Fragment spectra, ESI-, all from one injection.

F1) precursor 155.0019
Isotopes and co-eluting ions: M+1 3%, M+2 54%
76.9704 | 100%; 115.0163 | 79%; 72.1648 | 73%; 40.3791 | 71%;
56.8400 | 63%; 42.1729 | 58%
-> Ion formula probably C3H7O5S-. A better scan would help confirm this. RT 827 s. Collision energy 77.

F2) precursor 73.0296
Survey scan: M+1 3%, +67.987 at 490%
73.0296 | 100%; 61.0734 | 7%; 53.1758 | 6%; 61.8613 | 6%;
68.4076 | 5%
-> The ion is C3H5O2-. A better scan would help confirm this. RT 827 s. Collision energy 77.

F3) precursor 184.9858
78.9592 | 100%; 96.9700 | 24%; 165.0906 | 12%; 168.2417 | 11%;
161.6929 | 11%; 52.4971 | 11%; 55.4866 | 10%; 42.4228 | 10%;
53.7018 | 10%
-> Ion C3H6O7P-, likely [M-H]- of C3H7O7P; structure open. RT 827 s. Collision energy 77.
Fragment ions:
96.9700 H2O4P- loss of C3H4O3
78.9592 O3P- loss of C3H6O4
Ranked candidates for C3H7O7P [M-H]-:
3-phosphoglyceric acid, O=C(O)C(O)COP(=O)(O)O: 48%
2-phosphoglyceric acid, O=C(O)C(CO)OP(=O)(O)O: 21%
(3,3-dihydroxy-2-oxopropyl) dihydrogen phosphate, O=C(COP(=O)(O)O)C(O)O: 4%
other: 27%

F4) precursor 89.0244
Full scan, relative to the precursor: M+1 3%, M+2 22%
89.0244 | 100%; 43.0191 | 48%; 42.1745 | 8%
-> The ion is C3H5O3-. A better scan would help confirm this. RT 829 s. Collision energy 77.
Fragment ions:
89.0244 precursor
43.0191 C2H3O- loss of CH2O2

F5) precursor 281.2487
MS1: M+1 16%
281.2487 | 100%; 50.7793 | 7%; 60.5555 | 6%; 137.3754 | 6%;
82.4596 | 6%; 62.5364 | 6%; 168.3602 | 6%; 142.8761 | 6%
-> The ion is C18H33O2-. A better scan would help confirm this. RT 829 s. Collision energy 77.

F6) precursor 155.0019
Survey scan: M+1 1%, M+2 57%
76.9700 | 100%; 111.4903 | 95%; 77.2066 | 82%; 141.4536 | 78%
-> Ion formula probably C3H7O5S-. A better scan would help confirm this. RT 830 s. Collision energy 77.

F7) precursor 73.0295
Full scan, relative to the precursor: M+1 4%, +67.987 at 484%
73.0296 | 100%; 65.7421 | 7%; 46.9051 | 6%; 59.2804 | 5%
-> Ion formula probably C3H5O2-. A better scan would help confirm this. RT 831 s. Collision energy 77.

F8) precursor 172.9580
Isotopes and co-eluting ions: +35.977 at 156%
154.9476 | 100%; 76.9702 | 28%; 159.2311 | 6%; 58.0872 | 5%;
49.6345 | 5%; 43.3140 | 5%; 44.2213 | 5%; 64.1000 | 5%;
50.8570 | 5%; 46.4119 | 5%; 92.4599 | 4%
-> The ion is C2H5O5S2-. A better scan would help confirm this. RT 831 s. Collision energy 77.
Fragment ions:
154.9476 C2H3O4S2- loss of H2O
76.9702 CHO2S- loss of CH4O3S

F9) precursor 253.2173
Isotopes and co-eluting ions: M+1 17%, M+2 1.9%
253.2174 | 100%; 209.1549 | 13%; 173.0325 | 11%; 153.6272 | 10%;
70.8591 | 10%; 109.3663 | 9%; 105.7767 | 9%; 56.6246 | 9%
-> The ion is C16H29O2-. A better scan would help confirm this. RT 831 s. Collision energy 77.

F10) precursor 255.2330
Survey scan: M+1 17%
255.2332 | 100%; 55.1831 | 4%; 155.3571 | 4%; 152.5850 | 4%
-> Ion formula probably C16H31O2-. A better scan would help confirm this. RT 832 s. Collision energy 77.

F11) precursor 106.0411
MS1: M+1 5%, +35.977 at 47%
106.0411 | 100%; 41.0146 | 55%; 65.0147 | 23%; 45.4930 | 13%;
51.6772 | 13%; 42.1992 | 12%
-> Ion C5H4N3-, likely [M-H]- of C5H5N3; structure open. RT 832 s. Collision energy 77.
Fragment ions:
106.0411 precursor
65.0147 C3HN2- loss of C2H3N
Ranked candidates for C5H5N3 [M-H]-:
5-ethynyl-1H-imidazol-2-amine, C#Cc1cnc(N)[nH]1: 10%
CC(CC#N)=NC#N (in silico): 4%
other: 86%

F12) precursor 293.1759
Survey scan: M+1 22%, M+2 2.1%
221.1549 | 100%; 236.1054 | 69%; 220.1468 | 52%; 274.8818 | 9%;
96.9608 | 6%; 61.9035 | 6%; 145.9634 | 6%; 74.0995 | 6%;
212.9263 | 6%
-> Tentative formulas, best first: C17H25O4- (score 0.90, explains 63%). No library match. RT 832 s. Collision energy 77.

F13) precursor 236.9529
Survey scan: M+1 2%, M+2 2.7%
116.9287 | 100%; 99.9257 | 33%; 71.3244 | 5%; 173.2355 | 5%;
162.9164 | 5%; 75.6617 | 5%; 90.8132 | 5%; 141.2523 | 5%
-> Likely metal adduct ion. RT 832 s. Collision energy 77.

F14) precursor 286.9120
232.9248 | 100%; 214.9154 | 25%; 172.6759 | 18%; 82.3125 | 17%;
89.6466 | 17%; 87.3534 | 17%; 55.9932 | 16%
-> Likely inorganic or metal-containing ion. A better scan would help confirm this. RT 833 s. Collision energy 77.

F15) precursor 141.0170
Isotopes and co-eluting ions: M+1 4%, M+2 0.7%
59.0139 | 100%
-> The ion is C4H6NaO4-. This ion alone may not settle the call. RT 833 s. Collision energy 77.
Fragment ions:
59.0139 C2H3O2- loss of C2H3NaO2

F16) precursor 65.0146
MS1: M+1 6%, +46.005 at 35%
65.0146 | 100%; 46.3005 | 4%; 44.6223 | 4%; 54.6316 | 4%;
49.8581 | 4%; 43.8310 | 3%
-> Ion formula probably C3HN2-. A better scan would help confirm this. RT 833 s. Collision energy 77.

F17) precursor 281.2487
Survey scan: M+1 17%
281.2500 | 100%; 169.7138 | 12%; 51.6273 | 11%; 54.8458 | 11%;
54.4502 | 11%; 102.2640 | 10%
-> The ion is C18H33O2-. A better scan would help confirm this. RT 833 s. Collision energy 77.

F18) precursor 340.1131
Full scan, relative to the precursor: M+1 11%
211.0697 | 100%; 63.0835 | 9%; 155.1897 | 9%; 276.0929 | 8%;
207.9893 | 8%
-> [M+Na-2H]- of C12H21N3O7; best candidate, uncertain: gamma-glutamyl-meso-diaminopimelic acid, NC(CCCC(NC(=O)CCC(N)C(=O)O)C(=O)O)C(=O)O. This ion alone may not settle the call. RT 833 s. Collision energy 77.
Fragment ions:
211.0697 C7H12N2NaO4- loss of C5H7NO3

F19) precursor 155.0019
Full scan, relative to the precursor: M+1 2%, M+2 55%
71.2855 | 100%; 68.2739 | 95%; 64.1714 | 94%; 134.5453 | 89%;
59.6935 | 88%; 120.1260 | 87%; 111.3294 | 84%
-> Ion formula probably C3H7O5S-. A better scan would help confirm this. Some main peaks are unassigned, so the spectrum may be mixed. RT 834 s. Collision energy 77.

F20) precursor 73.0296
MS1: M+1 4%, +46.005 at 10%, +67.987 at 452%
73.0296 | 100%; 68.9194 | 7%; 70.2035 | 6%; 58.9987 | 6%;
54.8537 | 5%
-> The ion is C3H5O2-. A better scan would help confirm this. RT 834 s. Collision energy 77.

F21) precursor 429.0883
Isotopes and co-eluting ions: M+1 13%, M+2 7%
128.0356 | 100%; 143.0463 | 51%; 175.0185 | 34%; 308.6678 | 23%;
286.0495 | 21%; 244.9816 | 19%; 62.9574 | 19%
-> Formula: undetermined. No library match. RT 835 s. Collision energy 77.

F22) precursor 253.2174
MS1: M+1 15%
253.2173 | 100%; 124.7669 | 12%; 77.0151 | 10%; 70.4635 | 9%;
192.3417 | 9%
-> The ion is C16H29O2-. A better scan would help confirm this. RT 835 s. Collision energy 77.

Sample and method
Source: Escherichia coli
MS platform: Thermo Orbitrap Exploris 240
Strain: clinical isolate
Dose: 4x MIC
Time: 0 h
Material: bacterial cell pellet
Study: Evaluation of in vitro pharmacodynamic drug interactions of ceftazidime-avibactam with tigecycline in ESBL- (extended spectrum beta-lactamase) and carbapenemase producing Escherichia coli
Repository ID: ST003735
